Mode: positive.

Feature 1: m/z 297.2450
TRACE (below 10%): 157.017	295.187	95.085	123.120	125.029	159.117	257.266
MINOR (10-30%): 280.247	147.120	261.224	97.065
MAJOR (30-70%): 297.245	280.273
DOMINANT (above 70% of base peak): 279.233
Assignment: Main product ions: 279.233 C18H31O2+, 159.117 C12H15+, 97.065 C6H9O+, 95.085 C7H11+. Ion formula probably C18H33O3+. RT 309 s.

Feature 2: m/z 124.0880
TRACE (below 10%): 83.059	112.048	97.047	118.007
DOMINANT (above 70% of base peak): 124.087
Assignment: Ion formula probably C6H10N3+. This scan alone may not settle the call. RT 344 s.

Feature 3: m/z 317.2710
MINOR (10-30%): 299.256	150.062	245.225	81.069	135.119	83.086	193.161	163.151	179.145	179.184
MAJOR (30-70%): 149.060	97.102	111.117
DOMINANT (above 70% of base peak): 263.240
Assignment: The ion is C18H37O4+. This scan alone may not settle the call. RT 296 s.

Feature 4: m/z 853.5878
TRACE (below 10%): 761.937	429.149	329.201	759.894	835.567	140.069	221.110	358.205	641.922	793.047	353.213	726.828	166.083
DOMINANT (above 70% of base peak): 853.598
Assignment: The ion is C42H86NaO15+. This ion alone may not settle the call. RT 355 s.

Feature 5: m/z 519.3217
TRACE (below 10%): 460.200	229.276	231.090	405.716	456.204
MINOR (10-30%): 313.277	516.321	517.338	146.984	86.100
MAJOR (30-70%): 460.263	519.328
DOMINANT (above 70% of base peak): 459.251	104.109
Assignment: Ion formula probably C24H50NNaO7P+. The selected precursor is its M+1 isotope peak. RT 375 s.

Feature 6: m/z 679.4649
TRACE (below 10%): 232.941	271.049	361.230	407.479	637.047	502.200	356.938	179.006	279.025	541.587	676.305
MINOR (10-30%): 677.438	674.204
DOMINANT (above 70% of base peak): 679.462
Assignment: Ion formula probably C33H68NaO12+. This ion alone may not settle the call. RT 306 s.

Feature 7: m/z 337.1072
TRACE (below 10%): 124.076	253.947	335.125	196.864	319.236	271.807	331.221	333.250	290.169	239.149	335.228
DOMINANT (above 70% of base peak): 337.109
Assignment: The ion is C20H17O5+. This scan alone may not settle the call. RT 309 s.

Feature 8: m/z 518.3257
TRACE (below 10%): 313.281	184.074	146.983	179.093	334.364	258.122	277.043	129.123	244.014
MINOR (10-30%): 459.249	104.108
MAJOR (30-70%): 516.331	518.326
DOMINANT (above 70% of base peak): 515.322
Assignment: The ion is C24H50NNaO7P+. This scan alone may not settle the call. Much of the strong signal is not assigned to this ion. RT 367 s.

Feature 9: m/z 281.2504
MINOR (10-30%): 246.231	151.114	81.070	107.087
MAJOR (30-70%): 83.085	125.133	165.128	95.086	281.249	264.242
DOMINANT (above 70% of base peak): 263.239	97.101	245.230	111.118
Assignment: Main product ions: 263.239 C18H31O+, 97.101 C7H13+. Tentatively the lipid FA 18:2 (C18H32O2, [M+H]+). RT 358 s.

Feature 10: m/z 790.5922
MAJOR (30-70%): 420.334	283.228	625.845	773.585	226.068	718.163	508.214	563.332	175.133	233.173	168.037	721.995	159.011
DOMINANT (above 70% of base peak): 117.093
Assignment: Ion formula probably C39H84NO14+. This ion alone may not settle the call. Much of the strong signal is not assigned to this ion. RT 341 s.

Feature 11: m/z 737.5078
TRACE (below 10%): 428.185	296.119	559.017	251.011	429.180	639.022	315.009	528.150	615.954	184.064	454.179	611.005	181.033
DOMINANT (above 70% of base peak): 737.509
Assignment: Ion formula probably C36H74NaO13+. This ion alone may not settle the call. RT 323 s.

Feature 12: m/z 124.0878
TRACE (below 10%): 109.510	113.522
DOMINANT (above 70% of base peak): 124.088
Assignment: Ion formula probably C6H10N3+. This scan alone may not settle the call. RT 337 s.

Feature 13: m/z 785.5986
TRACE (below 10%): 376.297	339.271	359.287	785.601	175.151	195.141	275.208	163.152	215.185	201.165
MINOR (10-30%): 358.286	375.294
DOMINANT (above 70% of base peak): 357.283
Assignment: The ion is C48H81O8+. This scan alone may not settle the call. Much of the strong signal is not assigned to this ion. RT 312 s.

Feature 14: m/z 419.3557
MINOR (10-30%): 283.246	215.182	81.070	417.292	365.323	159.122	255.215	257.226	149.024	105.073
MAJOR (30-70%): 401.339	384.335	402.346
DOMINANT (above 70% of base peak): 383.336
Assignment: Fragments: 383.336 C24H47OS+, 215.182 C13H27S+. Ion formula probably C24H51O3S+. RT 311 s.

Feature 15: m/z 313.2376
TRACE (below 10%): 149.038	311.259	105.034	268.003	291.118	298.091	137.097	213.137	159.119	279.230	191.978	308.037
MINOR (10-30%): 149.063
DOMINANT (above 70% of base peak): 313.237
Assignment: Ion formula probably C18H33O4+. This scan alone may not settle the call. RT 331 s.

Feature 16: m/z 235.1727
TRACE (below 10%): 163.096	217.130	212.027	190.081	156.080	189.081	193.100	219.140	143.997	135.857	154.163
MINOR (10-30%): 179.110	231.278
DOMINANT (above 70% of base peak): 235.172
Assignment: Neutral losses: C4H8 to 179.110. RT 344 s.

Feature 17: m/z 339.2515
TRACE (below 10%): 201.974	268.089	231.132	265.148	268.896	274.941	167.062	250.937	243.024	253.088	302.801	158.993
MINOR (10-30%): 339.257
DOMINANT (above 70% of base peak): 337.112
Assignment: Ion formula probably C18H36NaO4+. This scan alone may not settle the call. Much of the strong signal is not assigned to this ion. RT 327 s.

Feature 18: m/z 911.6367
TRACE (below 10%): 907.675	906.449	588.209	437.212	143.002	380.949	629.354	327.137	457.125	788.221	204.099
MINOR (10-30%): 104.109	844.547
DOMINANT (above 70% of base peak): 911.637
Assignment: The ion is C45H92NaO16+. This ion alone may not settle the call. RT 371 s.

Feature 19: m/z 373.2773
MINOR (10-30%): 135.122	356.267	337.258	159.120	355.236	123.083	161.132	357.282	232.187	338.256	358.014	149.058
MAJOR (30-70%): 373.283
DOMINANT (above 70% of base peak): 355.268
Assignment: The ion is C24H37O3+. This scan alone may not settle the call. RT 318 s.

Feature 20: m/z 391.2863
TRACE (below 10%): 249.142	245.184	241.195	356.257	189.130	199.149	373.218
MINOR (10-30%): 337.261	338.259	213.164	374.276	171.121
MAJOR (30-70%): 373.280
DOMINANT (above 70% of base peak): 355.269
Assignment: Fragments: 241.195 C18H25+, 213.164 C16H21+, 199.149 C15H19+. Ion formula probably C24H39O4+. RT 296 s.

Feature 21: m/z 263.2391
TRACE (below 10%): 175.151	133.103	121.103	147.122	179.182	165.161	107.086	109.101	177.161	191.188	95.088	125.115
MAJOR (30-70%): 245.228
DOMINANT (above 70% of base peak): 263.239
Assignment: Assigned ions: 245.228 C18H29+, 109.101 C8H13+, 107.086 C8H11+. Ion formula probably C18H31O+. RT 359 s.

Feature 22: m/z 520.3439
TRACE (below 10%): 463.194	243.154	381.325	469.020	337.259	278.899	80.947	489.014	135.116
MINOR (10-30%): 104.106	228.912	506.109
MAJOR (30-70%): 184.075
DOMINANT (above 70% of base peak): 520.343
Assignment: The ion is C26H51NO7P+. This scan alone may not settle the call. RT 352 s.

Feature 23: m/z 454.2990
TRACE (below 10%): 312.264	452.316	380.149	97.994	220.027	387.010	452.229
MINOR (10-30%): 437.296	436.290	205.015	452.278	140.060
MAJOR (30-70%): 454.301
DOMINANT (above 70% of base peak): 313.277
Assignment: Ion formula probably C28H40NO4+. This scan alone may not settle the call. RT 364 s.

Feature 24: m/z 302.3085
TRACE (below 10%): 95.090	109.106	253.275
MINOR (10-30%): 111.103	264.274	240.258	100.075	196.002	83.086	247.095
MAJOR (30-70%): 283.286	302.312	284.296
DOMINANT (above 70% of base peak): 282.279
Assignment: Neutral losses: H2O to 284.296. Fragments with one fitting formula: 83.086 C6H11+. RT 336 s.

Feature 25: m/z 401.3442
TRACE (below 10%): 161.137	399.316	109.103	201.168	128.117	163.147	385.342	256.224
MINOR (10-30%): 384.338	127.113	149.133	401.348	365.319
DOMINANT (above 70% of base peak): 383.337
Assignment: Fragment formulas: 365.319 C27H41+, 149.133 C11H17+, 127.113 C8H15O+. Likely formula C27H44O2 ([M+H]+, ion C27H45O2+). RT 316 s.

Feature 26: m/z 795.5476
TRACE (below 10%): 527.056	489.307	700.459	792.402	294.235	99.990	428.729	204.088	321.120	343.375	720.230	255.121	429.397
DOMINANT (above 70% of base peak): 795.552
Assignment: Ion formula probably C39H80NaO14+. This ion alone may not settle the call. RT 340 s.

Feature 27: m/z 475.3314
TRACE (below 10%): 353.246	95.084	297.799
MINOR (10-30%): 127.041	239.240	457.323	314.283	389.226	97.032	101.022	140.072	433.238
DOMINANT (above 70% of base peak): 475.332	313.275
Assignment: Neutral losses: H2O to 457.323. Fragments with one fitting formula: 140.072 C7H10NO2+. RT 362 s.

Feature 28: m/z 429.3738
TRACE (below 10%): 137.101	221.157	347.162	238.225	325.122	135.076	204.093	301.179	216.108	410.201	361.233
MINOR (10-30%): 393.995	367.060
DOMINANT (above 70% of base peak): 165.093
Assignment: Ion formula probably C29H49O2+. Much of the strong signal is not assigned to this ion. RT 321 s.

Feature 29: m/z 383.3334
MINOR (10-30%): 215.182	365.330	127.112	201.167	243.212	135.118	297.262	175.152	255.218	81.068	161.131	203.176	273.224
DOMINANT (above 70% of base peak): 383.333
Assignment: The ion is C27H43O+. This scan alone may not settle the call. RT 317 s.

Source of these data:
Species: Homo sapiens
Mass spectrometer: impact
This injection: time: day 18; method: C18 reverse phase, ESI positive, Maxis Impact HD; extract: ethanol-water (9:1); clinical group: healthy; material: feces
Dataset: Malawi Legume Study
Repository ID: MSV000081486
